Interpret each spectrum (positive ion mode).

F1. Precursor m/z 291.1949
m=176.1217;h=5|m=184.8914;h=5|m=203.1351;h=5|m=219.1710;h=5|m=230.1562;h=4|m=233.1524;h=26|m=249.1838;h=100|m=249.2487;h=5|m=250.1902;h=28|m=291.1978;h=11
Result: Ion formula probably C18H27O3+. A better scan would help confirm this. Elutes at 10.9 min.
Structure candidates for C18H26O3 [M+H]+, most likely first: Octinoxate, CCCCC(CC)COC(=O)C=Cc1ccc(OC)cc1 (0.31); something else (0.69)
Annotated peaks: 291.1978 C18H27O3+ (precursor); 249.1838 C16H25O2+ (loss of C2H2O); 233.1524 C15H21O2+ (loss of C3H6O)

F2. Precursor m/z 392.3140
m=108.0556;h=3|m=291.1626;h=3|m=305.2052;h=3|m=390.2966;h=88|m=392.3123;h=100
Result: Ion formula probably C22H43NNaO3+. This ion alone may not settle the call. Elutes at 11.0 min.

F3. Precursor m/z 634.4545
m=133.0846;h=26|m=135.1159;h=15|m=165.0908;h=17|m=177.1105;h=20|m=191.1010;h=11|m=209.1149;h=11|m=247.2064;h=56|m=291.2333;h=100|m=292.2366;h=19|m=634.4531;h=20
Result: Likely Nonoxynol-9, CCCCCCCCCc1ccc(OCCOCCOCCOCCOCCOCCOCCOCCOCCO)cc1 (C33H60O10, [M+NH4]+). Elutes at 11.5 min.
Structure candidates for C33H60O10 [M+NH4]+, most likely first: Nonoxynol-9, CCCCCCCCCc1ccc(OCCOCCOCCOCCOCCOCCOCCOCCOCCO)cc1 (0.78); CCCCCCCCCc1ccccc1OCCOCCOCCOCCOCCOCCOCCOCCOCCO (0.05); CCCCCCC(C)(C)c1ccc(OCCOCCOCCOCCOCCOCCOCCOCCOCCO)cc1 (0.05); CCC(C)CCC(CC)c1ccc(OCCOCCOCCOCCOCCOCCOCCOCCOCCO)cc1 (0.05); CCC(C)CC(C)(CC)c1ccc(OCCOCCOCCOCCOCCOCCOCCOCCOCCO)cc1 (0.04); something else (0.03)
Annotated peaks: 634.4531 C33H64NO10+ (precursor); 291.2333 C19H31O2+ from *CCOCCOc1ccc(CCCCCCCCC)cc1; 247.2064 C17H27O+ from *CCOc1ccc(CCCCCCCCC)cc1; 209.1149 C12H17O3+; 177.1105 C8H17O4+ from *CCOCCOCCOCCO; 165.0908 C10H13O2+; 135.1159 C10H15+; 133.0846 C6H13O3+ from *CCOCCOCCO

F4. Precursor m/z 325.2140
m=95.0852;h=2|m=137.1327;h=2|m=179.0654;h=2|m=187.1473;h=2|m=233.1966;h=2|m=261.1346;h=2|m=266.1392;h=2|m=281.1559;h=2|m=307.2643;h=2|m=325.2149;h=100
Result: Ion formula C20H30NaO2+; adduct and structure open. This ion alone may not settle the call. Elutes at 11.6 min.

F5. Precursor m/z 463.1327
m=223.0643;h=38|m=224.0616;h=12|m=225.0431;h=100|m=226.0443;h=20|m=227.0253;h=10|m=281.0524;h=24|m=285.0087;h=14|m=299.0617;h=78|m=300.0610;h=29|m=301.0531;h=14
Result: Formula: undetermined. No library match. Elutes at 11.6 min.

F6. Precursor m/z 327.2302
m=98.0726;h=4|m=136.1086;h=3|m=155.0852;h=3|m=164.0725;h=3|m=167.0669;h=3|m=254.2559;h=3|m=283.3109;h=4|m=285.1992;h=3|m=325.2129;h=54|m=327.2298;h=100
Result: Ion formula C20H32NaO2+; adduct and structure open. This ion alone may not settle the call. Elutes at 11.7 min.

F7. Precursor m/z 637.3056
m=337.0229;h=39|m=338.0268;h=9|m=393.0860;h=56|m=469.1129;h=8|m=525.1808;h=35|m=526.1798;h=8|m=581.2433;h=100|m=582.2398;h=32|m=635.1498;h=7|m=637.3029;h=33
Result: Ion formula probably C33H51O8P2+. Elutes at 11.8 min.
Structure candidates for C33H50O8P2 [M+H]+, most likely first: CC(C)(C)c1ccc(OP2(=O)OCC3(CO2)COP(=O)(Oc2ccc(C(C)(C)C)cc2C(C)(C)C)OC3)c(C(C)(C)C)c1 (0.47); something else (0.53)
Annotated peaks: 637.3029 C33H51O8P2+ (precursor); 581.2433 C29H43O8P2+ (loss of C4H8); 525.1808 C25H35O8P2+; 469.1129 C21H27O8P2+; 393.0860 C15H23O8P2+

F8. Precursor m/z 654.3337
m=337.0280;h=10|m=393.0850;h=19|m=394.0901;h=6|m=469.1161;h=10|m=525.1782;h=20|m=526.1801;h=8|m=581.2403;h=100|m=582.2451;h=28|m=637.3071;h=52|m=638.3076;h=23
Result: Mass differences fit NH3 to 637.3071. Ranked ion formulas (unconfirmed): C42H44N3O4+ (98% of fragment height). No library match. Elutes at 11.8 min.

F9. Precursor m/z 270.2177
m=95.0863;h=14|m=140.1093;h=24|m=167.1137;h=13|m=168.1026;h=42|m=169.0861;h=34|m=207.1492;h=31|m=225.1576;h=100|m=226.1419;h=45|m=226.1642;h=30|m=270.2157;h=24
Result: Ion formula probably C14H28N3O2+. Elutes at 11.9 min.
Annotated peaks: 270.2157 C14H28N3O2+ (precursor); 225.1576 C12H21N2O2+ (loss of C2H7N); 207.1492 C12H19N2O+ (loss of C2H9NO); 168.1026 C9H14NO2+; 95.0863 C7H11+

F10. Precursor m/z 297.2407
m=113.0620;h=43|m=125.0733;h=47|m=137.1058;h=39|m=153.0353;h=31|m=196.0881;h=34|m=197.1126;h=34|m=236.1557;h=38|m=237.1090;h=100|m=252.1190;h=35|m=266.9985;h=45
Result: Formula: undetermined. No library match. Elutes at 12.0 min.

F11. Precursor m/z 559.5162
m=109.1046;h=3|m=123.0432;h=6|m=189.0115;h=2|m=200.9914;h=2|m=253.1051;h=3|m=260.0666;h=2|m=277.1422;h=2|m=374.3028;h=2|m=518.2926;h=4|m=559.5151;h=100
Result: Ion formula C34H68N2NaO2+; adduct and structure open. This ion alone may not settle the call. Elutes at 12.2 min.

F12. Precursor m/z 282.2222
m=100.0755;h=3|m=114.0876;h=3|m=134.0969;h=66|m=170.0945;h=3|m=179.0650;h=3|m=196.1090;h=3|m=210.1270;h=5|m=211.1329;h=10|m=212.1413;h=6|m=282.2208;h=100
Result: Ion C20H28N+, likely [M+H]+ of C20H27N; structure open. A better scan would help confirm this. Elutes at 12.3 min.
Structure candidates for C20H27N [M+H]+, most likely first: N-phenyl-4-(2,4,4-trimethylpentan-2-yl)aniline, CC(C)(C)CC(C)(C)c1ccc(Nc2ccccc2)cc1 (0.28); DBDPA, CC(C)(C)c1ccc(Nc2ccc(C(C)(C)C)cc2)cc1 (0.17); something else (0.55)
Annotated peaks: 282.2208 C20H28N+ (precursor); 212.1413 C15H18N+ (loss of C5H10); 210.1270 C15H16N+ (loss of C5H12); 170.0945 C12H12N+; 134.0969 C9H12N+

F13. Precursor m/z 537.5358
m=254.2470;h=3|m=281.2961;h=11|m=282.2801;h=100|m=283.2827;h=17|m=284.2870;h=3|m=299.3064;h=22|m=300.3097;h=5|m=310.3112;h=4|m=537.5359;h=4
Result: [M+H]+ of C34H68N2O2; a weak lead is N-[2-(hexadecanoylamino)ethyl]hexadecanamide, CCCCCCCCCCCCCCCC(=O)NCCNC(=O)CCCCCCCCCCCCCCC or something close to it. Elutes at 12.3 min.
Structure candidates for C34H68N2O2 [M+H]+, most likely first: N-[2-(hexadecanoylamino)ethyl]hexadecanamide, CCCCCCCCCCCCCCCC(=O)NCCNC(=O)CCCCCCCCCCCCCCC (0.68); something else (0.32)
Annotated peaks: 537.5359 C34H69N2O2+ (precursor); 299.3064 C18H39N2O+; 282.2801 C18H36NO+; 281.2961 C18H37N2+

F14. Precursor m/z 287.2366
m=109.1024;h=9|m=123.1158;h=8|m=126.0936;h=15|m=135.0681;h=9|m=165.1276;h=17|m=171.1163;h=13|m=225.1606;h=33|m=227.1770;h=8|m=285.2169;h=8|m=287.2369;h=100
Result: Ion formula probably C20H31O+. Elutes at 12.4 min.

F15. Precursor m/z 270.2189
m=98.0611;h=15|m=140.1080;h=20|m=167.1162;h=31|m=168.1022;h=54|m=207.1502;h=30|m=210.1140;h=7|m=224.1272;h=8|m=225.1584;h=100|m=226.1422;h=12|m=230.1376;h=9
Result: Ion C14H28N3O2+, likely [M+H]+ of C14H27N3O2; structure open. Elutes at 12.4 min.
Annotated peaks: 225.1584 C12H21N2O2+ (loss of C2H7N); 207.1502 C12H19N2O+ (loss of C2H9NO); 168.1022 C9H14NO2+; 167.1162 C9H15N2O+; 140.1080 C8H14NO+; 98.0611 C5H8NO+

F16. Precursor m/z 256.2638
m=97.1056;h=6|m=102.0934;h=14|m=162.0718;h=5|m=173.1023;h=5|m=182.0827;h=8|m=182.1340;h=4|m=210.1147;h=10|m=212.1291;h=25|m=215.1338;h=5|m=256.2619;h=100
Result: Formula: undetermined. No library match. Elutes at 12.7 min.

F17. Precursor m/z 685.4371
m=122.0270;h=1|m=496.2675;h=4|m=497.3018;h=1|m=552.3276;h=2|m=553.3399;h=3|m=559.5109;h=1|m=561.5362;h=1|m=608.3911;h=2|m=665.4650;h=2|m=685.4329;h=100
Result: Ion formula probably C42H63NaO4P+. This ion alone may not settle the call. Elutes at 12.7 min.

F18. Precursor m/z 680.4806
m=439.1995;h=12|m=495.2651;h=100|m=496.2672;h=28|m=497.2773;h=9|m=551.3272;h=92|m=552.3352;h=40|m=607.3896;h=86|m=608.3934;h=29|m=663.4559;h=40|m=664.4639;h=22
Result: Ion formula probably C42H67NO4P+. Elutes at 12.7 min.
Annotated peaks: 663.4559 C42H64O4P+ (loss of NH3); 607.3896 C38H56O4P+ (loss of C4H11N); 551.3272 C34H48O4P+; 497.2773 C30H42O4P+; 495.2651 C30H40O4P+; 439.1995 C26H32O4P+

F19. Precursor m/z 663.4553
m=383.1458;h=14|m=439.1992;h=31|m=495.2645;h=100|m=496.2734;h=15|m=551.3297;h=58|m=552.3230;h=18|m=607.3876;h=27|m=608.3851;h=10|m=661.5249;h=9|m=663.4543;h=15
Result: Tentatively Tris(2,4-di-tert-butylphenyl)phosphate, CC(C)(C)c1ccc(OP(=O)(Oc2ccc(C(C)(C)C)cc2C(C)(C)C)Oc2ccc(C(C)(C)C)cc2C(C)(C)C)c(C(C)(C)C)c1 (C42H63O4P, [M+H]+). Elutes at 12.8 min.
Structure candidates for C42H63O4P [M+H]+, most likely first: Tris(2,4-di-tert-butylphenyl)phosphate, CC(C)(C)c1ccc(OP(=O)(Oc2ccc(C(C)(C)C)cc2C(C)(C)C)Oc2ccc(C(C)(C)C)cc2C(C)(C)C)c(C(C)(C)C)c1 (0.60); tris(2,5-ditert-butylphenyl) phosphate, CC(C)(C)c1ccc(C(C)(C)C)c(OP(=O)(Oc2cc(C(C)(C)C)ccc2C(C)(C)C)Oc2cc(C(C)(C)C)ccc2C(C)(C)C)c1 (0.03); something else (0.37)
Annotated peaks: 663.4543 C42H64O4P+ (precursor); 607.3876 C38H56O4P+ (loss of C4H8); 551.3297 C34H48O4P+; 495.2645 C30H40O4P+; 439.1992 C26H32O4P+

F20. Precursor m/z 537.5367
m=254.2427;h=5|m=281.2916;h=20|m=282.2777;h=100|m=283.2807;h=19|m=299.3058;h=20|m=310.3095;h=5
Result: [M+H]+ of C34H68N2O2; a weak lead is N-[2-(hexadecanoylamino)ethyl]hexadecanamide, CCCCCCCCCCCCCCCC(=O)NCCNC(=O)CCCCCCCCCCCCCCC or something close to it. A better scan would help confirm this. Elutes at 12.9 min.
Structure candidates for C34H68N2O2 [M+H]+, most likely first: N-[2-(hexadecanoylamino)ethyl]hexadecanamide, CCCCCCCCCCCCCCCC(=O)NCCNC(=O)CCCCCCCCCCCCCCC (0.59); something else (0.41)
Annotated peaks: 310.3095 C20H40NO+; 299.3058 C18H39N2O+; 282.2777 C18H36NO+

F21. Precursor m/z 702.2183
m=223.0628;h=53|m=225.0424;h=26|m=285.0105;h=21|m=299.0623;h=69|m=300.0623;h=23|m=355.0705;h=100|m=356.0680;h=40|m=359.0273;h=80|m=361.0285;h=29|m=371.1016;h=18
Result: Likely siloxane background ion. Elutes at 12.9 min.

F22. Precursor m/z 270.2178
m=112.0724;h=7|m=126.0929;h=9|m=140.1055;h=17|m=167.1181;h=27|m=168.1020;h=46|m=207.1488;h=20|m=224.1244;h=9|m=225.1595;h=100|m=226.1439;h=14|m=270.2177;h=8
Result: Ion C14H28N3O2+, likely [M+H]+ of C14H27N3O2; structure open. Elutes at 12.9 min.
Annotated peaks: 270.2177 C14H28N3O2+ (precursor); 225.1595 C12H21N2O2+ (loss of C2H7N); 207.1488 C12H19N2O+ (loss of C2H9NO); 168.1020 C9H14NO2+; 167.1181 C9H15N2O+; 140.1055 C8H14NO+; 126.0929 C7H12NO+

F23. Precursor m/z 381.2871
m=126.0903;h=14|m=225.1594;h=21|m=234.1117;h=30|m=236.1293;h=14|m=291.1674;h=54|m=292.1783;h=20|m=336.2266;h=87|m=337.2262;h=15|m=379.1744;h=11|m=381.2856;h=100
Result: Ion C20H37N4O3+, likely [M+H]+ of C20H36N4O3; structure open. Elutes at 12.9 min.
Annotated peaks: 381.2856 C20H37N4O3+ (precursor); 337.2262 C17H29N4O3+ (loss of C3H8); 336.2266 C18H30N3O3+ (loss of C2H7N); 236.1293 C13H18NO3+; 225.1594 C12H21N2O2+; 126.0903 C7H12NO+

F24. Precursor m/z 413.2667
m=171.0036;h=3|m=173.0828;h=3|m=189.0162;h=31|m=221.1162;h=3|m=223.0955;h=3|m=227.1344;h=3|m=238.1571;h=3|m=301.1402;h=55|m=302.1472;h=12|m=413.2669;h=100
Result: [M+Na]+ of C24H38O4; a weak lead is Dioctyl Phthalate, CCCCCCCCOC(=O)c1ccccc1C(=O)OCCCCCCCC or something close to it. Class: Benzene and substituted derivatives. Elutes at 13.0 min.
Structure candidates for C24H38O4 [M+Na]+, most likely first: Dioctyl Phthalate, CCCCCCCCOC(=O)c1ccccc1C(=O)OCCCCCCCC (0.58); Diisooctyl phthalate, CC(C)CCCCCOC(=O)c1ccccc1C(=O)OCCCCCC(C)C (0.10); 2-O-(2-ethylhexyl) 1-O-octyl benzene-1,2-dicarboxylate, CCCCCCCCOC(=O)c1ccccc1C(=O)OCC(CC)CCCC (0.04); something else (0.28)
Annotated peaks: 413.2669 C24H38NaO4+ (precursor); 301.1402 C16H22NaO4+; 173.0828 C8H13O4+

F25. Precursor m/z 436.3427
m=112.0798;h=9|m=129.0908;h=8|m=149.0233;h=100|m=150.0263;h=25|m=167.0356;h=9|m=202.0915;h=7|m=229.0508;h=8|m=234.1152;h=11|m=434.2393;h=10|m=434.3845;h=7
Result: Ion formula probably C26H46NO4+. Elutes at 13.0 min.
Annotated peaks: 234.1152 C13H16NO3+; 167.0356 C8H7O4+; 149.0233 C8H5O3+; 129.0908 C7H13O2+

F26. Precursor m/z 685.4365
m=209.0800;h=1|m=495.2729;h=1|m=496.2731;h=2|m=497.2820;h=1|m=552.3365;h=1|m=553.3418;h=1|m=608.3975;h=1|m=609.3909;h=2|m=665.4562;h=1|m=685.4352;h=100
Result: Ion formula probably C42H63NaO4P+. This ion alone may not settle the call. Elutes at 13.3 min.

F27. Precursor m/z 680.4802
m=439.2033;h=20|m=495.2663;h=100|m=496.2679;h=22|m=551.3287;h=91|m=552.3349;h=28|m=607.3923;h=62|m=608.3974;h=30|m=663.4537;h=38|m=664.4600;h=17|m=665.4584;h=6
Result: Likely Tris(2,4-di-tert-butylphenyl)phosphate, CC(C)(C)c1ccc(OP(=O)(Oc2ccc(C(C)(C)C)cc2C(C)(C)C)Oc2ccc(C(C)(C)C)cc2C(C)(C)C)c(C(C)(C)C)c1 (C42H63O4P, [M+NH4]+). Class: Organic phosphoric acids and derivatives. Elutes at 13.3 min.
Structure candidates for C42H63O4P [M+NH4]+, most likely first: Tris(2,4-di-tert-butylphenyl)phosphate, CC(C)(C)c1ccc(OP(=O)(Oc2ccc(C(C)(C)C)cc2C(C)(C)C)Oc2ccc(C(C)(C)C)cc2C(C)(C)C)c(C(C)(C)C)c1 (0.80); something else (0.20)
Annotated peaks: 663.4537 C42H64O4P+ (loss of NH3); 607.3923 C38H56O4P+ (loss of C4H11N); 551.3287 C34H48O4P+; 495.2663 C30H40O4P+; 439.2033 C26H32O4P+

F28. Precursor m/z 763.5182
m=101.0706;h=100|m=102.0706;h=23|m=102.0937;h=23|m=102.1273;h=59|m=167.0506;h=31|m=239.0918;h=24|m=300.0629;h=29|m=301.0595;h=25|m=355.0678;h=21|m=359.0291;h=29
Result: Small ions: 102.1273 C6H16N+, 101.0706 C4H9N2O+. Formula: undetermined. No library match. Elutes at 13.4 min.

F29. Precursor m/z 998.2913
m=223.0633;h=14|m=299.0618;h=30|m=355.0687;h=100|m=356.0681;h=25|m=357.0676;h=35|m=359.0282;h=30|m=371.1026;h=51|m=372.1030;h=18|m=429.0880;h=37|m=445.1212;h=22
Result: Likely siloxane background ion. Elutes at 13.4 min.

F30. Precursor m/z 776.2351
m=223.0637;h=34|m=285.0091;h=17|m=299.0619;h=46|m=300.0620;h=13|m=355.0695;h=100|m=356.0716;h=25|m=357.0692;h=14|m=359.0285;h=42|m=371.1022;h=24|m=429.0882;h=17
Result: Likely siloxane background ion. Elutes at 13.4 min.

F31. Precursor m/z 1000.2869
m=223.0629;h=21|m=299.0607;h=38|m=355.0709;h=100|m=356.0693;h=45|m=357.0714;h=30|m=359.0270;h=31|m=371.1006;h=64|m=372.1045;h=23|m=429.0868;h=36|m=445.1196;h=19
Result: Likely siloxane background ion. Elutes at 13.5 min.

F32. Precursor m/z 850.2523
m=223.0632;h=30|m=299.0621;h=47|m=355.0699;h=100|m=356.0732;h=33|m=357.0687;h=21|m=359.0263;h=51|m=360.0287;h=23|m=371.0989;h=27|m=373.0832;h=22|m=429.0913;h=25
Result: Likely siloxane background ion. Elutes at 13.5 min.

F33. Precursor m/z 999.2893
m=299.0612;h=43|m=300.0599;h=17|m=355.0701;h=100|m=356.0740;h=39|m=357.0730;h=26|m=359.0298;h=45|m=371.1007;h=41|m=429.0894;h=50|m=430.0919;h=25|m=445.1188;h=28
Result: Likely siloxane background ion. Elutes at 13.5 min.

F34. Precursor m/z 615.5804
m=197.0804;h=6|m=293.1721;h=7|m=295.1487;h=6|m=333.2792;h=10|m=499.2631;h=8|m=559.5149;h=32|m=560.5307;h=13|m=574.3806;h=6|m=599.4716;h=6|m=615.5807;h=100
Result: Ion formula probably C38H76N2NaO2+. This ion alone may not settle the call. Elutes at 13.5 min.

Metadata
Organism listed for the study: Colostethus panamansis
MS platform: maXis
Setting: ventral skin
Medium: R2A broth
Extract: ethyl acetate
Dataset: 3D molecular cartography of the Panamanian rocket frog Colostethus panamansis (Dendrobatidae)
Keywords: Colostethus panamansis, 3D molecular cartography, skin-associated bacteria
